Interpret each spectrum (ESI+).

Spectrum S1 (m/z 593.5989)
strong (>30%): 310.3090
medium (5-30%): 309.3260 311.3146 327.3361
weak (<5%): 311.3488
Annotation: Likely CCCCCCCCCCCCCCCCCC(=O)NCCNC(=O)CCCCCCCCCCCCCCCCC or a close isomer (C38H76N2O2, [M+H]+). Retention time: 7.4 min.
Ranked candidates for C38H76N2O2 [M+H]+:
CCCCCCCCCCCCCCCCCC(=O)NCCNC(=O)CCCCCCCCCCCCCCCCC 0.75
something else 0.25
Annotated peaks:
327.3361 C20H43N2O+
310.3090 C20H40NO+
309.3260 C20H41N2+

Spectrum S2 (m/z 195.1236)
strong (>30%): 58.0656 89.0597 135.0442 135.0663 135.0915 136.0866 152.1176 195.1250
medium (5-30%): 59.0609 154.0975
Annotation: Likely formula C9H14N4O ([M+H]+, ion C9H15N4O+). Retention time: 7.4 min.
Ranked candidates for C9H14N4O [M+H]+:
4,5,8-trimethyl-6,7-dihydro-3H-pteridin-2-one, Cc1[nH]c(=O)nc2c1N(C)CCN2C 0.07
[(2-cyano-2-methylcyclohexylidene)amino]urea, CC1(C#N)CCCCC1=NNC(N)=O 0.04
something else 0.89
Annotated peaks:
195.1250 C9H15N4O+ (precursor)
154.0975 C7H12N3O+ (C2H3N lost)
152.1176 C8H14N3+ (HNCO lost)
136.0866 C7H10N3+ (C2H5NO lost)
135.0915 C8H11N2+ (CH4N2O lost)
135.0663 C6H7N4+ (C3H8O lost)
59.0609 C2H7N2+
58.0656 C3H8N+

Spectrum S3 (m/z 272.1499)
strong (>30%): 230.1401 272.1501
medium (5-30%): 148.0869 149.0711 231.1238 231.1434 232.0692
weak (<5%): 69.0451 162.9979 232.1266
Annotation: Neutral losses: C2H2O to 230.1401. Tentative formulas, best first: C13H22NO5+, score 0.18. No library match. Retention time: 7.5 min.

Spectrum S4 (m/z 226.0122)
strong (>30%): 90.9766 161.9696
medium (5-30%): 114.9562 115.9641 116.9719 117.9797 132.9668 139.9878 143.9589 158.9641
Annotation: Reads as inorganic or metal-containing ion. Retention time: 7.5 min.

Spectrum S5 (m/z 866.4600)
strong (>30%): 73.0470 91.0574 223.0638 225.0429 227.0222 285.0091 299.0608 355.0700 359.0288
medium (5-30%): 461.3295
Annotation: Reads as siloxane background ion. Retention time: 7.5 min.

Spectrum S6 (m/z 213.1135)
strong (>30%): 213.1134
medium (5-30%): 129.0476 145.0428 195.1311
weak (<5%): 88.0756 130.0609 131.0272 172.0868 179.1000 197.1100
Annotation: Best ion formula, uncertain: C12H13N4+. This ion alone may not settle the call. Retention time: 7.5 min.

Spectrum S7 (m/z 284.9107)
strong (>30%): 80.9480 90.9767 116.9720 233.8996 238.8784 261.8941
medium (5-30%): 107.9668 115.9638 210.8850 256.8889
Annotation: Reads as inorganic or metal-containing ion. Retention time: 7.5 min.

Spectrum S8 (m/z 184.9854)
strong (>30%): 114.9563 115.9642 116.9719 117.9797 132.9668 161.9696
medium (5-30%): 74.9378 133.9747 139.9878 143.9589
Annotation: Reads as inorganic or metal-containing ion. Retention time: 7.5 min.

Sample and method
Organism or sample type: Mus musculus
Instrument: Q Exactive
Preparation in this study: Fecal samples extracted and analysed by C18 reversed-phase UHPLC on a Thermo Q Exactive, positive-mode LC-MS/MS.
Sample: method: C18 RP UHPLC, Q Exactive, positive mode; treatment: sleep disruption; material: feces; strain: C57BL/6N; latitude and longitude as deposited: 42.06 N, 87.67 W; time: before sleep disruption; medium: high-fat diet
Title: ONR MouseStudy
